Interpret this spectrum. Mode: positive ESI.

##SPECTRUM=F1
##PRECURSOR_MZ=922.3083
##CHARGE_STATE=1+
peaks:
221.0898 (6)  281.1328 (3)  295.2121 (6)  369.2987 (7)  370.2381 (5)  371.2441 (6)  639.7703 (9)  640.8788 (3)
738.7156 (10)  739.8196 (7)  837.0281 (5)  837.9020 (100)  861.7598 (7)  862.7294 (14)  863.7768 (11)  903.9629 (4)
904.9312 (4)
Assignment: Likely siloxane background ion. This scan alone may not settle the call. Confidence 0.93. Elutes at 4050 s.

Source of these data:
Species: Papio anubis
Acquired on: LTQ Orbitrap Velos (Thermo Scientific)
Study design: Study of how moderate maternal nutrient restriction causing intrauterine growth restriction affects fetal baboon cardiac tissue. Lipidomics of fetal heart tissue was done, with fetuses from control-fed or 70% diet-restricted mothers.
Sample metadata: material: fetal cardiac tissue
Project: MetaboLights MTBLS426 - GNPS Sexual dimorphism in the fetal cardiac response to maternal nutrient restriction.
Tags: Papio anubis
